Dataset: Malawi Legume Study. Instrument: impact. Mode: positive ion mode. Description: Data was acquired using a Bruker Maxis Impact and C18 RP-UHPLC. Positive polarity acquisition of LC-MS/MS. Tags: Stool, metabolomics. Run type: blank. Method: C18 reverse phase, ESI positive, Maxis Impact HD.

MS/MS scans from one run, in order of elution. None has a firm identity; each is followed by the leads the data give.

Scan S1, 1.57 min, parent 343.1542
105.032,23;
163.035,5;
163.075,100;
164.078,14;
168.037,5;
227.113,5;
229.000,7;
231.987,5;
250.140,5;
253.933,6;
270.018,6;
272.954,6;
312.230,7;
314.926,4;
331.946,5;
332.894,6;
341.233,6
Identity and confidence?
[M+H]+ of C20H22O5; best candidate, uncertain: Di(propylene glycol) dibenzoate, CC(COCC(C)OC(=O)c1ccccc1)OC(=O)c1ccccc1. A better scan would help confirm this.
Structure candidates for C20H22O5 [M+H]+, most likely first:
0.56 Di(propylene glycol) dibenzoate, CC(COCC(C)OC(=O)c1ccccc1)OC(=O)c1ccccc1
0.04 2-(2-benzoyloxypropoxy)propyl benzoate, CC(COC(=O)c1ccccc1)OCC(C)OC(=O)c1ccccc1
0.03 3-(2-benzoyloxypropoxy)propyl benzoate, CC(COCCCOC(=O)c1ccccc1)OC(=O)c1ccccc1
0.37 not listed
Peak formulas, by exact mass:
m/z 163.075 C10H11O2+

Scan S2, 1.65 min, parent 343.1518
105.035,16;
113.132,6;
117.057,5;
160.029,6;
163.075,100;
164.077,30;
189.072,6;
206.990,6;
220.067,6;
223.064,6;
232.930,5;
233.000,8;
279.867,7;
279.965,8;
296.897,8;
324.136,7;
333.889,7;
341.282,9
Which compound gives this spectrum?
Likely Di(propylene glycol) dibenzoate, CC(COCC(C)OC(=O)c1ccccc1)OC(=O)c1ccccc1 or a close isomer (C20H22O5, [M+H]+). A better scan would help confirm this.
Structure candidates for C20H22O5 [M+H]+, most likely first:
0.35 Di(propylene glycol) dibenzoate, CC(COCC(C)OC(=O)c1ccccc1)OC(=O)c1ccccc1
0.08 2-(2-benzoyloxypropoxy)propyl benzoate, CC(COC(=O)c1ccccc1)OCC(C)OC(=O)c1ccccc1
0.07 3-(3-benzoyloxypropoxy)propyl benzoate, O=C(OCCCOCCCOC(=O)c1ccccc1)c1ccccc1
0.06 2-(1-benzoyloxypropan-2-yloxy)propyl benzoate, CC(COC(=O)c1ccccc1)OC(C)COC(=O)c1ccccc1
0.44 not listed
Peak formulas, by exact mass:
m/z 105.035 C7H5O+
m/z 113.132 C8H17+
m/z 163.075 C10H11O2+

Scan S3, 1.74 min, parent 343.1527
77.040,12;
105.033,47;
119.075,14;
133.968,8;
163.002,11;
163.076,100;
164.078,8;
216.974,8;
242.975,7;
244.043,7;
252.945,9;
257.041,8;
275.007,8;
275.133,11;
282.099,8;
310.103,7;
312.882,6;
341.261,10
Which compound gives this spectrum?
[M+H]+ of C20H22O5; best candidate, uncertain: Di(propylene glycol) dibenzoate, CC(COCC(C)OC(=O)c1ccccc1)OC(=O)c1ccccc1.
Structure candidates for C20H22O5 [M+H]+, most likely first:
0.57 Di(propylene glycol) dibenzoate, CC(COCC(C)OC(=O)c1ccccc1)OC(=O)c1ccccc1
0.11 3-(3-benzoyloxypropoxy)propyl benzoate, O=C(OCCCOCCCOC(=O)c1ccccc1)c1ccccc1
0.09 2-(2-benzoyloxypropoxy)propyl benzoate, CC(COC(=O)c1ccccc1)OCC(C)OC(=O)c1ccccc1
0.03 3-(2-benzoyloxypropoxy)propyl benzoate, CC(COCCCOC(=O)c1ccccc1)OC(=O)c1ccccc1
0.20 not listed
Peak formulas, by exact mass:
m/z 77.040 C6H5+
m/z 105.033 C7H5O+
m/z 163.076 C10H11O2+

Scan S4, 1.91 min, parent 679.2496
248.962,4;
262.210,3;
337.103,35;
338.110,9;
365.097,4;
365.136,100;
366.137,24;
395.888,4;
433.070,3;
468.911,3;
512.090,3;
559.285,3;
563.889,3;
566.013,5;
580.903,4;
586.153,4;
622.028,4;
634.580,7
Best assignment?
Formula: undetermined. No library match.

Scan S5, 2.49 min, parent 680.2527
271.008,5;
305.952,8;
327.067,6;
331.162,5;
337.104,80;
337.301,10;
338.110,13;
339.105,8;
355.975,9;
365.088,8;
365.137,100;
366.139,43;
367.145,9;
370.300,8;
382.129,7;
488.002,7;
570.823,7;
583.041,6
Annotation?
Tentative formulas, best first: C25H47NO18P+ 0.19. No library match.

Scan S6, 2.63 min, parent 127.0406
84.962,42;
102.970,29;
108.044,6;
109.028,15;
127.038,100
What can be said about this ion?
Reads as inorganic or metal-containing ion.

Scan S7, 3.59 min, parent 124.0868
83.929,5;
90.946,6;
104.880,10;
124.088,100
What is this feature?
Likely formula C6H9N3 ([M+H]+, ion C6H10N3+).

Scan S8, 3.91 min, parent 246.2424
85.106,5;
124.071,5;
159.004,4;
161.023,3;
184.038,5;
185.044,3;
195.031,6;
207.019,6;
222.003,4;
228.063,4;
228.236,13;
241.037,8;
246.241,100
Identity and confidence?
Tentative composition C14H32NO2+.

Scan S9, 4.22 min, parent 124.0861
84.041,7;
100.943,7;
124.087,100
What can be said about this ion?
Composition C6H10N3+; not identified further. A better scan would help confirm this.

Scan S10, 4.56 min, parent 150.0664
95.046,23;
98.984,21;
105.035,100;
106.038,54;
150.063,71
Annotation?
Tentative composition C6H13O2S+. The selected precursor is its M+1 isotope peak.

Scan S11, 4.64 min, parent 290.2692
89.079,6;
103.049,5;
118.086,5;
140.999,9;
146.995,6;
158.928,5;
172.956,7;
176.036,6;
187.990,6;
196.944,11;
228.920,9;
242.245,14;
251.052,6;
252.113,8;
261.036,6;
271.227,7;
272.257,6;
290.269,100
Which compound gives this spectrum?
Tentative composition C16H36NO3+. A better scan would help confirm this.

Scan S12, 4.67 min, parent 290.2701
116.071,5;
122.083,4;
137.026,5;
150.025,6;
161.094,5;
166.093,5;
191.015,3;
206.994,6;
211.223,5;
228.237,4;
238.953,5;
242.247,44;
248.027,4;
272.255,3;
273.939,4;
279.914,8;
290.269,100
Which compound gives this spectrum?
Composition C16H36NO3+; not identified further. A better scan would help confirm this.

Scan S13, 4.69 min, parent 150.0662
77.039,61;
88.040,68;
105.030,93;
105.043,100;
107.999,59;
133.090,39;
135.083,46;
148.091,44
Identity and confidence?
Tentative composition C7H8N3O+. A better scan would help confirm this.

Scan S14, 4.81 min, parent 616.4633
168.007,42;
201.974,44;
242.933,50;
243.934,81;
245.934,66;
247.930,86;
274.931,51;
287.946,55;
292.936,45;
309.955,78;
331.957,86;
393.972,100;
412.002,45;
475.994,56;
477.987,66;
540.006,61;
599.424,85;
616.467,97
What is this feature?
Tentative composition C30H66NO11+. A better scan would help confirm this. Some main peaks are unassigned, so the spectrum may be mixed.

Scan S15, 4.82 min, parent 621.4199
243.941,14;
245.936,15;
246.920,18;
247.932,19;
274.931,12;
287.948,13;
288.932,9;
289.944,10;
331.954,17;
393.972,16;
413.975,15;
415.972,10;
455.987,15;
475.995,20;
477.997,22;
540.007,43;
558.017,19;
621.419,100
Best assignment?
Tentative composition C30H62NaO11+. Another ion of the same compound would help confirm this. Some main peaks are unassigned, so the spectrum may be mixed.
